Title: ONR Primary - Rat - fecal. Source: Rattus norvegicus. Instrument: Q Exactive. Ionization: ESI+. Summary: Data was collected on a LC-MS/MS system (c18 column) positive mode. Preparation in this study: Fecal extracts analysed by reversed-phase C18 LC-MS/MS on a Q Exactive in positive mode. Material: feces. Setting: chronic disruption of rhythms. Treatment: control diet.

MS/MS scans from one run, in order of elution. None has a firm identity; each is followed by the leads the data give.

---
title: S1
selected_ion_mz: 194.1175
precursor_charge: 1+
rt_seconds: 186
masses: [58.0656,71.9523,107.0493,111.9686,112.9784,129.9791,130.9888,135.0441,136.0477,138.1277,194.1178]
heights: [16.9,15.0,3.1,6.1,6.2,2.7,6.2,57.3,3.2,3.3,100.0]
ann: ["C3H8N+ (C8H8O2 lost)",null,"C7H7O+ (C4H9NO lost)",null,null,null,null,"C8H7O2+ (C3H9N lost)",null,"C9H16N+ (C2O2 lost)","C11H16NO2+ precursor"]
Result: Ion C11H16NO2+, likely [M]+ of C11H16NO2; structure open. Confidence 0.80.
Candidates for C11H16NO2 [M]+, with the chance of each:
- (4-carboxyphenyl)methyl-trimethylazanium, C[N+](C)(C)Cc1ccc(C(=O)O)cc1, p=48%
- (3-carboxyphenyl)methyl-trimethylazanium, C[N+](C)(C)Cc1cccc(C(=O)O)c1, p=3%
- other, p=49%

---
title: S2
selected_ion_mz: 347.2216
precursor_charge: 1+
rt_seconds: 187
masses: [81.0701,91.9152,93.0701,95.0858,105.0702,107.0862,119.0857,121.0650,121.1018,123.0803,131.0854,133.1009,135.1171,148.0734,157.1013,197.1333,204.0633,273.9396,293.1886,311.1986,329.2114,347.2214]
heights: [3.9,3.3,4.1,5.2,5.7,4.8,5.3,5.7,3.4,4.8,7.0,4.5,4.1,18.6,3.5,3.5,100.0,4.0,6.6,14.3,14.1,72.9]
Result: The ion is C21H31O4+.

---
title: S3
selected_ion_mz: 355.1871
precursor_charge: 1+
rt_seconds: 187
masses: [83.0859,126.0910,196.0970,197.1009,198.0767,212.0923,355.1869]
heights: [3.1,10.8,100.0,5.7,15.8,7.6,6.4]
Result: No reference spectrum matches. Tentative formulas, best first: C17H27N2O6+, score 0.29.

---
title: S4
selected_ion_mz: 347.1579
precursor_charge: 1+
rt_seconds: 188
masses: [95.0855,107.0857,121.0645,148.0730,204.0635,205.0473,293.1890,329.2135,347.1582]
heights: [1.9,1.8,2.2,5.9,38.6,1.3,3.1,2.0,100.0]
ann: ["C7H11+","C8H11+","C8H9O+","C7H11NNaO+ (C9H13NO4 lost)","C9H11NNaO3+ (C7H13NO2 lost)",null,null,null,"C16H24N2NaO5+ precursor"]
Result: Ion formula probably C16H24N2NaO5+. This scan alone may not settle the call. Confidence 0.72.

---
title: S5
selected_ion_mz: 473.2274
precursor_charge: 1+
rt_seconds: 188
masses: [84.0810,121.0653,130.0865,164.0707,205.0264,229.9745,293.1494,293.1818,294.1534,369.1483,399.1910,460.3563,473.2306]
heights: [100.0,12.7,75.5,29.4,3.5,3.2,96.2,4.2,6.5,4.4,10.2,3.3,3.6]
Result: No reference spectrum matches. No confident formula. Small ions: 130.0865 C6H12NO2+, 121.0653 C8H9O+, 84.0810 C5H10N+. Possible markers: 84.0810 (lysine or pipecolate immonium).

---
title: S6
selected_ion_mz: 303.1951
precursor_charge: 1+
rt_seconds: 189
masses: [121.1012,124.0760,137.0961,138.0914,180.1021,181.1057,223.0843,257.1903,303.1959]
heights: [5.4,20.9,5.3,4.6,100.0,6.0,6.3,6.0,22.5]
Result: The ion is C19H27O3+. This scan alone may not settle the call. Much of the strong signal is not assigned to this ion.

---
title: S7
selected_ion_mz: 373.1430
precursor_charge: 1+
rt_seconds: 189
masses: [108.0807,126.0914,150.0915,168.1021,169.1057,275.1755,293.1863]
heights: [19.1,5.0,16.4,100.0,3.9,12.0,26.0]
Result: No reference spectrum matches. Tentative formulas, best first: C16H25N2O6S+, score 0.65. Top candidate: [M+H]+ of C16H24N2O6S. Under C16H25N2O6S+: assigned ions: 293.1863 C16H25N2O3+, 275.1755 C16H23N2O2+, 168.1021 C9H14NO2+, 150.0915 C9H12NO+, 126.0914 C7H12NO+, 108.0807 C7H10N+. Neutral losses: SO3 to 293.1863.

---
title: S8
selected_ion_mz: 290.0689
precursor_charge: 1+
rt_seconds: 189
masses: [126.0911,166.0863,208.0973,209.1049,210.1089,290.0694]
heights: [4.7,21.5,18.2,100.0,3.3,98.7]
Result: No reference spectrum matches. Tentative formulas, best first: C11H16NO6S+, score 0.76. Top candidate: [M+H]+ of C11H15NO6S. Under C11H16NO6S+: fragment formulas: 208.0973 C11H14NO3+, 166.0863 C9H12NO2+, 126.0911 C7H12NO+.

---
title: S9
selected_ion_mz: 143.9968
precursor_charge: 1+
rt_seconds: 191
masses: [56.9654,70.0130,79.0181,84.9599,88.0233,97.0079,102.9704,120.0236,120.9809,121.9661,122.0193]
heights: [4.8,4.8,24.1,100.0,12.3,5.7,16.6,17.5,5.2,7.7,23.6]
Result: Likely inorganic or metal-containing ion. This scan alone may not settle the call. Confidence 0.78.

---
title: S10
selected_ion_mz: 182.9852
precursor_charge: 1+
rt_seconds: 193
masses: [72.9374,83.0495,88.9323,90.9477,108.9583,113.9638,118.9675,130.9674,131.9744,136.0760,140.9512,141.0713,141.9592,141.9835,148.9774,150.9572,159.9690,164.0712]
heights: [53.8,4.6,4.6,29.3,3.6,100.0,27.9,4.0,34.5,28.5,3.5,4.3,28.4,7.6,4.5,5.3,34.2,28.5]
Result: Likely inorganic or metal-containing ion. Confidence 0.80.

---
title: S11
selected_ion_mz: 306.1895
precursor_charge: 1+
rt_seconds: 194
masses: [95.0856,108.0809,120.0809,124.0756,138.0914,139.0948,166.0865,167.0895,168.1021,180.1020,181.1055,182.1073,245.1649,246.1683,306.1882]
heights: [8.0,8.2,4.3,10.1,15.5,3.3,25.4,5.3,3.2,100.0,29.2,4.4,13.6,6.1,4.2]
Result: Ion formula probably C17H25N2O3+. The selected precursor is its M+1 isotope peak. Confidence 0.79.

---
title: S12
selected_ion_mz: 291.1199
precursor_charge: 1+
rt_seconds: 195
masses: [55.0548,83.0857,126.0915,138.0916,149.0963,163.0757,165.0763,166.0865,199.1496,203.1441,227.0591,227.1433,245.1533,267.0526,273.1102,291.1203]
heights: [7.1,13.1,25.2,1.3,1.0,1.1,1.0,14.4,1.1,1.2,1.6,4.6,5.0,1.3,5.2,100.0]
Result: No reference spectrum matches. No confident formula. Neutral losses: H2O to 273.1102. Small ions: 126.0915 C7H12NO+, 83.0857 C6H11+, 55.0548 C4H7+.

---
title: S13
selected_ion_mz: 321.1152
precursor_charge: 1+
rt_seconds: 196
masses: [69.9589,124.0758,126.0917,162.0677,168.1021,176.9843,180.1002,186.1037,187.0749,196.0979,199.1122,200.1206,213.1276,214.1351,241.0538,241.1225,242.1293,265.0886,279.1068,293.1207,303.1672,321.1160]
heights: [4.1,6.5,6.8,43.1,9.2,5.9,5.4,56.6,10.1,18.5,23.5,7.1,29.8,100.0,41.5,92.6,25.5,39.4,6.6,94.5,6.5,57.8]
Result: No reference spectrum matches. Tentative formulas, best first: C17H21O4S+, score 0.48. Neutral losses: CO to 293.1207. Small ions: 124.0758 C7H10NO+.

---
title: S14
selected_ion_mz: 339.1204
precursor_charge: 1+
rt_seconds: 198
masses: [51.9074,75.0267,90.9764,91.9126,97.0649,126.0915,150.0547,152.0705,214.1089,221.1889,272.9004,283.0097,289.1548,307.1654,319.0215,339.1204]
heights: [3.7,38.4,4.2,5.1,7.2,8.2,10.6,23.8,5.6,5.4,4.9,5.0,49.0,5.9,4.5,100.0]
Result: The ion is C18H20NaO5+. This ion alone may not settle the call.

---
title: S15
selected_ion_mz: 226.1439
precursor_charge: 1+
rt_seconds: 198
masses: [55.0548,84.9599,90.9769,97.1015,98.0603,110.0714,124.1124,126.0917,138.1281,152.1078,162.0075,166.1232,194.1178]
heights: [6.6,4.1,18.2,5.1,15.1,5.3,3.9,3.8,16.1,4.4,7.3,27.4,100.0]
ann: ["C4H7+ (C8H13NO3 lost)",null,null,"C7H13+ (C5H7NO3 lost)","C5H8NO+ (C7H12O2 lost)",null,null,null,"C9H16N+ (C3H4O3 lost)","C9H14NO+ (C3H6O2 lost)",null,"C10H16NO+ (C2H4O2 lost)","C11H16NO2+ (CH4O lost)"]
Result: Ion C12H20NO3+, likely [M+H]+ of C12H19NO3; structure open. Confidence 0.86.

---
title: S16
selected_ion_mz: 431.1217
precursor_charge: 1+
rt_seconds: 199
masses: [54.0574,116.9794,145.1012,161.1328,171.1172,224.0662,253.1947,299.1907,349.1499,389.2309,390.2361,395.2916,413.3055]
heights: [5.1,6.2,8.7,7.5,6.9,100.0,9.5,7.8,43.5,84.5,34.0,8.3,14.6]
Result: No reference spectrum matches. No confident formula. Small ions: 171.1172 C13H15+, 161.1328 C12H17+, 145.1012 C11H13+.

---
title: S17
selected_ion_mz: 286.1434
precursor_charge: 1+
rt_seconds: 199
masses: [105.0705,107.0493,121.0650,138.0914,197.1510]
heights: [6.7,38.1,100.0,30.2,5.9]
ann: ["C8H9+ (C9H11NO3 lost)","C7H7O+ hydroxybenzyl","C8H9O+ (C9H11NO2 lost)","C8H12NO+ (C9H8O2 lost)",null]
Result: [M+H]+ of C17H19NO3, probably 3-(4-hydroxyphenyl)-N-[2-(4-hydroxyphenyl)ethyl]propanamide, O=C(CCc1ccc(O)cc1)NCCc1ccc(O)cc1. Class: Phenols. Confidence 0.72.
Candidates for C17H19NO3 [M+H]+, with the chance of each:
- 3-(4-hydroxyphenyl)-N-[2-(4-hydroxyphenyl)ethyl]propanamide, O=C(CCc1ccc(O)cc1)NCCc1ccc(O)cc1, p=72%
- other, p=28%

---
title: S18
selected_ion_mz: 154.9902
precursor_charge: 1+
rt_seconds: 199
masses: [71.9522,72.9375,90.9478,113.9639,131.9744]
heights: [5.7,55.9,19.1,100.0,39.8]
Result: Likely inorganic or metal-containing ion. Confidence 0.80.

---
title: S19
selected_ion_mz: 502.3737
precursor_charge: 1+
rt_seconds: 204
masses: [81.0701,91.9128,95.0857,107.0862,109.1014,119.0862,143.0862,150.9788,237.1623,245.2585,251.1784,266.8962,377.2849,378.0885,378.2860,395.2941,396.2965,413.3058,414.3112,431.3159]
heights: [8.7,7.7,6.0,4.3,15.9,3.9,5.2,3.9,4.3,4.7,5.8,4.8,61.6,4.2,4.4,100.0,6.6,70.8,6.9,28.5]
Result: Ion C27H52NO7+, likely [M+NH4]+ of C27H48O7; structure open. Much of the strong signal is not assigned to this ion.

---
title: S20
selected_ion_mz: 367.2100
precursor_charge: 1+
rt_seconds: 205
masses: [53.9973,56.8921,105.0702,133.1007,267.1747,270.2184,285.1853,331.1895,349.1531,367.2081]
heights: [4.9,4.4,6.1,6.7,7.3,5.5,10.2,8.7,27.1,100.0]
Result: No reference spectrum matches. No confident formula. Neutral losses: 2 H2O to 331.1895. Small ions: 133.1007 C10H13+, 105.0702 C8H9+.

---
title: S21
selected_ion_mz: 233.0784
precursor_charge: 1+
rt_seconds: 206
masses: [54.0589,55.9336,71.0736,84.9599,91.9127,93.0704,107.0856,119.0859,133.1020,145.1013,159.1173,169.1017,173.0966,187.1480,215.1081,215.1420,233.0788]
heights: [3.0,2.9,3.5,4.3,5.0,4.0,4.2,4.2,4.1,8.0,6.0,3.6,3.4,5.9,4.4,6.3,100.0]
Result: The ion is C11H14NaO4+. This scan alone may not settle the call.

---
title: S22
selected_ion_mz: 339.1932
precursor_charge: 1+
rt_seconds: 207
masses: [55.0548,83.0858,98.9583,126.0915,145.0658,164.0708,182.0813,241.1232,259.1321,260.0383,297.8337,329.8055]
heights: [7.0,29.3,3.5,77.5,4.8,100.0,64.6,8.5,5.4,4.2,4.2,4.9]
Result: Ion formula probably C20H28NaO3+. This ion alone may not settle the call. Much of the strong signal is not assigned to this ion.
